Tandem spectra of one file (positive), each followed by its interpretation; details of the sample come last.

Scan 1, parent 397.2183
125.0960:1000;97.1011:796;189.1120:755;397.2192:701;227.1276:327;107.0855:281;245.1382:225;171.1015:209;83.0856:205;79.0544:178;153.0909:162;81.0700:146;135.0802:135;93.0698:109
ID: Tentative composition C19H34NaO7+. Another ion of the same compound would help confirm this. (p = 0.51). Observed at 257 s.
Assigned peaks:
- 397.2192 C19H34NaO7+ (precursor)
- 245.1382 C12H21O5+
- 227.1276 C12H19O4+
- 189.1120 C9H17O4+
- 171.1015 C9H15O3+
- 153.0909 C9H13O2+
- 107.0855 C8H11+
- 97.1011 C7H13+
- 93.0698 C7H9+
- 83.0856 C6H11+
- 81.0700 C6H9+
- 79.0544 C6H7+

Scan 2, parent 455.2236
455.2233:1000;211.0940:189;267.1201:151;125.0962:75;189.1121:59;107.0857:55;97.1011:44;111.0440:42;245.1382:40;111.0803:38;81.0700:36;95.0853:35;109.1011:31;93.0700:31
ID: Tentative composition C21H36NaO9+. Observed at 258 s.
Assigned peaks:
- 455.2233 C21H36NaO9+ (precursor)
- 267.1201 C12H20NaO5+
- 245.1382 C12H21O5+
- 211.0940 C9H16NaO4+
- 189.1121 C9H17O4+
- 111.0803 C7H11O+
- 111.0440 C6H7O2+
- 109.1011 C8H13+
- 107.0857 C8H11+
- 97.1011 C7H13+
- 95.0853 C7H11+
- 93.0700 C7H9+
- 81.0700 C6H9+

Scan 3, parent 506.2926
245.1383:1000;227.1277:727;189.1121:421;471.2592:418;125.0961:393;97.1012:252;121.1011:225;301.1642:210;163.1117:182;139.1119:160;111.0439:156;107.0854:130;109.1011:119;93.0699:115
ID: Small ions: 163.1117 C11H15O+, 139.1119 C9H15O+, 111.0439 C6H7O2+, 109.1011 C8H13+, 107.0854 C8H11+, 97.1012 C7H13+, 93.0699 C7H9+. Ranked ion formulas (unconfirmed): C28H44NO5S+ 0.23. Observed at 257 s.

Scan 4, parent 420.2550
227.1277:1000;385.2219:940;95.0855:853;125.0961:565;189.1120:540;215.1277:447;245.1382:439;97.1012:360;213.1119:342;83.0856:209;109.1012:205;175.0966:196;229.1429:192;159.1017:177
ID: Small ions: 159.1017 C8H15O3+, 109.1012 C8H13+, 97.1012 C7H13+, 95.0855 C7H11+, 83.0856 C6H11+. Observed at 262 s.

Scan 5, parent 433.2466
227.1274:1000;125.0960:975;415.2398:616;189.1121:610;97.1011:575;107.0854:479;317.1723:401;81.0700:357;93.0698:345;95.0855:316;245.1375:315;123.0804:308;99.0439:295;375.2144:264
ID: Reads as magnesium adduct ion (MgC18H39N3O5S+). (p = 0.54). Observed at 262 s.

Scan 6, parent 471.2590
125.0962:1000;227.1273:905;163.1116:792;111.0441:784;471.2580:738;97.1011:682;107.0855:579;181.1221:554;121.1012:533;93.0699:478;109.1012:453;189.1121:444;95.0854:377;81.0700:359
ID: C24H39O9+; most likely C24H38O9 as [M+H]+. No structure assigned. (p = 0.79). Observed at 262 s.
Assigned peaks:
- 471.2580 C24H39O9+ (precursor)
- 227.1273 C12H19O4+
- 189.1121 C9H17O4+
- 181.1221 C11H17O2+
- 163.1116 C11H15O+
- 111.0441 C6H7O2+
- 109.1012 C8H13+
- 107.0855 C8H11+
- 97.1011 C7H13+
- 95.0854 C7H11+
- 93.0699 C7H9+
- 81.0700 C6H9+

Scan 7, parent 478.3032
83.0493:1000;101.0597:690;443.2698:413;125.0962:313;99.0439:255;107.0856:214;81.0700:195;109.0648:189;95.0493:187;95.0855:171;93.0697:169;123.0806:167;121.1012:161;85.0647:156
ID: Tentative composition C23H44NO9+. (p = 0.85). Observed at 255 s.
Assigned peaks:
- 109.0648 C7H9O+
- 107.0856 C8H11+
- 101.0597 C5H9O2+
- 99.0439 C5H7O2+
- 95.0855 C7H11+
- 95.0493 C6H7O+
- 93.0697 C7H9+
- 85.0647 C5H9O+
- 83.0493 C5H7O+
- 81.0700 C6H9+

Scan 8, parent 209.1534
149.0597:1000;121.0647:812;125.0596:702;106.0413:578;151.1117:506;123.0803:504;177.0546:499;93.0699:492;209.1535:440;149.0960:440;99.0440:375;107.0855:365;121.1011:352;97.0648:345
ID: C13H21O2+; most likely C13H20O2 as [M+H]+. No structure assigned. (p = 0.90). Observed at 254 s.
Assigned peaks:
- 209.1535 C13H21O2+ (precursor)
- 151.1117 C10H15O+ loss of C3H6O
- 149.0960 C10H13O+ loss of C3H8O
- 125.0596 C7H9O2+ loss of C6H12
- 121.0647 C8H9O+ loss of C5H12O
- 107.0855 C8H11+
- 106.0413 C7H6O+•
- 99.0440 C5H7O2+
- 97.0648 C6H9O+
- 93.0699 C7H9+

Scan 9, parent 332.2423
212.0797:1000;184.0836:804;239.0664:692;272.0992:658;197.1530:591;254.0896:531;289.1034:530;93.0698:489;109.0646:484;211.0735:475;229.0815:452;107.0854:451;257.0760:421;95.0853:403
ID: Tentative composition C17H34NO5+. This scan alone may not settle the call. Observed at 253 s.

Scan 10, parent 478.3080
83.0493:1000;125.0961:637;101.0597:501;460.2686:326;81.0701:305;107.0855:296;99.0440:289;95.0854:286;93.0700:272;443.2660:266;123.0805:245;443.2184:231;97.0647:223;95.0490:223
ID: Small ions: 107.0855 C8H11+, 101.0597 C5H9O2+, 99.0440 C5H7O2+, 97.0647 C6H9O+, 95.0854 C7H11+, 95.0490 C6H7O+, 93.0700 C7H9+, 83.0493 C5H7O+, 81.0701 C6H9+. Ranked ion formulas (unconfirmed): C27H45NO4P+ 0.11. Observed at 261 s.

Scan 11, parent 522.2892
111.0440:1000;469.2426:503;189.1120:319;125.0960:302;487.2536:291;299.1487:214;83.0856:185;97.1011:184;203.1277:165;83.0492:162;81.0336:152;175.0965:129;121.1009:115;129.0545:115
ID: C24H44NO11+; most likely C24H40O11 as [M+NH4]+. No structure assigned. (p = 0.79). Observed at 255 s.
Assigned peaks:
- 487.2536 C24H39O10+ loss of H2O + NH3
- 469.2426 C24H37O9+ loss of 2 H2O + NH3
- 299.1487 C15H23O6+
- 203.1277 C10H19O4+
- 189.1120 C9H17O4+
- 175.0965 C8H15O4+
- 129.0545 C6H9O3+
- 111.0440 C6H7O2+
- 97.1011 C7H13+
- 83.0856 C6H11+
- 83.0492 C5H7O+
- 81.0336 C5H5O+

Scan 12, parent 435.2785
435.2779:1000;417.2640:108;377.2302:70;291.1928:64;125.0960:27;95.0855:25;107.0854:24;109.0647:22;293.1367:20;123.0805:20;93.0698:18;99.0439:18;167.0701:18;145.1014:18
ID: Small ions: 145.1014 C11H13+, 109.0647 C7H9O+, 107.0854 C8H11+, 99.0439 C5H7O2+, 95.0855 C7H11+, 93.0698 C7H9+. Observed at 253 s.

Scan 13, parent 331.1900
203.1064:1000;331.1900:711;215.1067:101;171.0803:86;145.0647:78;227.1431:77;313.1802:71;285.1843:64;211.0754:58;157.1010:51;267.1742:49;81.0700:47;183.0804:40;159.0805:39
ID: Tentatively 15-Hydroxy-7-oxodehydroabietic acid, CC(C)(O)c1ccc2c(c1)C(=O)CC1C(C)(C(=O)O)CCCC21C or a related isomer (C20H26O4, [M+H]+). (p = 0.57). Observed at 260 s.
Candidates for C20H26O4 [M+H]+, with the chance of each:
- 15-Hydroxy-7-oxodehydroabietic acid, CC(C)(O)c1ccc2c(c1)C(=O)CC1C(C)(C(=O)O)CCCC21C: 0.40
- something else: 0.60
Assigned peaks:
- 331.1900 C20H27O4+ (precursor)
- 313.1802 C20H25O3+ loss of H2O
- 285.1843 C19H25O2+ loss of CH2O2
- 267.1742 C19H23O+ loss of CH2O2 + H2O
- 227.1431 C16H19O+
- 215.1067 C14H15O2+
- 203.1064 C13H15O2+
- 183.0804 C13H11O+
- 171.0803 C12H11O+
- 157.1010 C12H13+
- 145.0647 C10H9O+
- 81.0700 C6H9+

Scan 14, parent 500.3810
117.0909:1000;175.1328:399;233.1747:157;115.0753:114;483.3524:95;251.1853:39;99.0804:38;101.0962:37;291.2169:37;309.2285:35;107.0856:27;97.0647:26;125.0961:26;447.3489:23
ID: [M+NH4]+ of C24H50O9, probably PPG (8), CC(O)COC(C)COC(C)COC(C)COC(C)COC(C)COC(C)COC(C)CO. (p = 0.76). Observed at 261 s.
Candidates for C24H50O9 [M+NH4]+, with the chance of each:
- PPG (8), CC(O)COC(C)COC(C)COC(C)COC(C)COC(C)COC(C)COC(C)CO: 0.76
- OCCCOCCCOCCCOCCCOCCCOCCCOCCCOCCCO: 0.05
- CC(O)COC(C)COC(C)COC(C)COCC(C)OCC(C)OCC(C)OCC(C)O: 0.04
- something else: 0.15
Assigned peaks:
- 483.3524 C24H51O9+ loss of NH3
- 233.1747 C12H25O4+
- 175.1328 C9H19O3+
- 117.0909 C6H13O2+
- 115.0753 C6H11O2+

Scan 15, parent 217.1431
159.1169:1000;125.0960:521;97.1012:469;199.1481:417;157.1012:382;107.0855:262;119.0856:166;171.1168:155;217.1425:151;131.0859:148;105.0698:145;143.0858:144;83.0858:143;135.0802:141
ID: C11H21O4+; most likely C11H20O4 as [M+H]+. No structure assigned. (p = 0.93). Observed at 258 s.
Assigned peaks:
- 217.1425 C11H21O4+ (precursor)
- 131.0859 C10H11+ loss of CH10O4
- 119.0856 C9H11+ loss of C2H10O4
- 107.0855 C8H11+
- 105.0698 C8H9+
- 97.1012 C7H13+
- 83.0858 C6H11+

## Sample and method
Source given for the study: Homo sapiens
Instrument: Q Exactive
Preparation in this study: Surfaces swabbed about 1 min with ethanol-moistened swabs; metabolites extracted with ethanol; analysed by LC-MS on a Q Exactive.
Setting: house
Extract: ethanol
Material: surface swab
Dataset: Homechem LCMS data
MassIVE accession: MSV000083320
